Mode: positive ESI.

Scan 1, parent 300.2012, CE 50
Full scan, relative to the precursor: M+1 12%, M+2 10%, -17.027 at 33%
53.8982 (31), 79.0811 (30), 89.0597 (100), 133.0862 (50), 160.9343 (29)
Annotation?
Tentatively Hexaethylene glycol, OCCOCCOCCOCCOCCOCCO or a related isomer (C12H26O7, [M+NH4]+). tR 86 s.
Candidates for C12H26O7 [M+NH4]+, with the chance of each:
  49% Hexaethylene glycol, OCCOCCOCCOCCOCCOCCO
  51% none of these
Peak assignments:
  m/z 133.0862 C6H13O3+
  m/z 89.0597 C4H9O2+

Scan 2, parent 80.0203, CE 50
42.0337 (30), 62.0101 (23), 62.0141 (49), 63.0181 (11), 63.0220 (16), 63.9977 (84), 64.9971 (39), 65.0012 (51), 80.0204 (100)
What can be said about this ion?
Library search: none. No confident formula. The spectrum may be mixed. tR 87 s.

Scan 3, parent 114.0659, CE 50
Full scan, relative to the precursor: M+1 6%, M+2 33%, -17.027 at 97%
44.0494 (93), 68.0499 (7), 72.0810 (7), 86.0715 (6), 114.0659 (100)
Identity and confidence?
Likely Creatinine, CN1CC(=O)NC1=N (C4H7N3O, [M+H]+). tR 87 s.
Candidates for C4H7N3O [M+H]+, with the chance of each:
  86% Creatinine, CN1CC(=O)NC1=N
  14% none of these
Peak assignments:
  m/z 114.0659 C4H8N3O+ (precursor)
  m/z 86.0715 C3H8N3+ (loss of CO)
  m/z 44.0494 C2H6N+ (loss of C2H2N2O)

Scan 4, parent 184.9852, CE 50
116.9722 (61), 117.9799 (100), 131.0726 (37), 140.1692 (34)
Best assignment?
Likely inorganic or metal-containing ion. A better scan would help confirm this. tR 87 s.

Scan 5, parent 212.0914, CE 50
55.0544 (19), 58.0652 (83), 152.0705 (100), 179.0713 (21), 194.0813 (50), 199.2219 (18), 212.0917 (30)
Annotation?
C10H14NO4+; most likely C10H13NO4 as [M+H]+. No structure assigned. The spectrum may be mixed. tR 88 s.
Peak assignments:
  m/z 212.0917 C10H14NO4+ (precursor)
  m/z 194.0813 C10H12NO3+ (loss of H2O)
  m/z 152.0705 C8H10NO2+ (loss of C2H4O2)
  m/z 58.0652 C3H8N+
  m/z 55.0544 C4H7+

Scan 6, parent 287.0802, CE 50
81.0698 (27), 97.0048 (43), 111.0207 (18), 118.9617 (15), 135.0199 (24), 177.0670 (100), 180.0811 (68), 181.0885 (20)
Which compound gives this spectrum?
Tentative composition C9H21O6P2+. tR 88 s.
Candidates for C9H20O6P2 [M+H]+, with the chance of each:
  37% CCC1(COP(C)(=O)OC)COP(C)(=O)OC1
  63% none of these
Peak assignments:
  m/z 177.0670 C7H14O3P+
  m/z 135.0199 C4H8O3P+
  m/z 111.0207 C2H8O3P+
  m/z 97.0048 CH6O3P+
  m/z 81.0698 C6H9+

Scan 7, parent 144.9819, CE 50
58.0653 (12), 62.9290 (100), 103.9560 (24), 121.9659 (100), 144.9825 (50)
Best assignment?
Likely inorganic or metal-containing ion. tR 88 s.

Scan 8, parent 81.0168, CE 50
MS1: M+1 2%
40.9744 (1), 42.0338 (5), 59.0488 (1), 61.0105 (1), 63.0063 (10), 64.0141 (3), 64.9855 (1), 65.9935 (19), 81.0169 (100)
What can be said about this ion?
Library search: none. No confident formula. Mass differences fit H2O to 63.0063. By mass alone: 42.0338 C2H4N+. tR 89 s.

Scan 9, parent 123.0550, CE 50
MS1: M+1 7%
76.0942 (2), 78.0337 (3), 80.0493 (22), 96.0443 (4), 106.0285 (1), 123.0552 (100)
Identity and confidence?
[M+H]+ of C6H6N2O; probably Nicotinamide, NC(=O)c1cccnc1 or a near isomer. tR 89 s.
Candidates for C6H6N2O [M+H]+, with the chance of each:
  45% Nicotinamide, NC(=O)c1cccnc1
  55% none of these
Peak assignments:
  m/z 123.0552 C6H7N2O+ (precursor)
  m/z 106.0285 C6H4NO+ (loss of NH3)
  m/z 96.0443 C5H6NO+ (loss of HCN)
  m/z 80.0493 C5H6N+ (loss of HNCO)
  m/z 78.0337 C5H4N+ (loss of CH3NO)

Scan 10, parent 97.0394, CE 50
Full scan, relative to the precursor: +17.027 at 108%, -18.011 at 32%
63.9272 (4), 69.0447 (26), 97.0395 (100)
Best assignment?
C4H5N2O+; most likely C4H4N2O as [M+H]+. No structure assigned. A better scan would help confirm this. tR 89 s.
Candidates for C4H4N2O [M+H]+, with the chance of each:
  11% 1H-imidazole-5-carbaldehyde, O=Cc1cnc[nH]1
  89% none of these
Peak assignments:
  m/z 97.0395 C4H5N2O+ (precursor)
  m/z 69.0447 C3H5N2+ (loss of CO)

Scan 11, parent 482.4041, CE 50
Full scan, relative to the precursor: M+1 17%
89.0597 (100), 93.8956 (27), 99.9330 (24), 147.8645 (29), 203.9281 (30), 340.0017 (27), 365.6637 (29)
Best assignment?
Composition C25H56NO7+; not identified further. A better scan would help confirm this. Some main peaks are unassigned, so the spectrum may be mixed. tR 89 s.

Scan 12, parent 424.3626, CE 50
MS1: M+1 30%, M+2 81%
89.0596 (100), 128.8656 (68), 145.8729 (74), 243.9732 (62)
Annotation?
Tentative composition C22H50NO6+. A better scan would help confirm this. Some main peaks are unassigned, so the spectrum may be mixed. tR 89 s.

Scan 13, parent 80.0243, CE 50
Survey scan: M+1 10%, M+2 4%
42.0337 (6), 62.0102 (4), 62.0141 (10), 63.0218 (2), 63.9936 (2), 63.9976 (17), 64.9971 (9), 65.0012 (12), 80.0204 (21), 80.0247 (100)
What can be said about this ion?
Composition C2H7OS+; not identified further. What was isolated is the M+1 isotope of that ion. tR 90 s.

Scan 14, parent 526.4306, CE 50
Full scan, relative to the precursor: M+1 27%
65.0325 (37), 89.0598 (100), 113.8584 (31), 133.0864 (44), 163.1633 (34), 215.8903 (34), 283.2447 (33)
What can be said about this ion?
Tentative composition C27H60NO8+. tR 91 s.

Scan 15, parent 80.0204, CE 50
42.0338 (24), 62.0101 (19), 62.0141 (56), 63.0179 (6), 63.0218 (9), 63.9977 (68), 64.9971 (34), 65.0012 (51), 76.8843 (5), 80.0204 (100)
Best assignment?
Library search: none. No confident formula. The spectrum may be mixed. tR 92 s.

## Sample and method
Sample origin: Homo sapiens (uninfected)
Mass spectrometer: Thermo Orbitrap Exploris 240
Health: uninfected
Material: red blood cells
Time: 12 h
Treatment: vehicle (DMSO)
Sample: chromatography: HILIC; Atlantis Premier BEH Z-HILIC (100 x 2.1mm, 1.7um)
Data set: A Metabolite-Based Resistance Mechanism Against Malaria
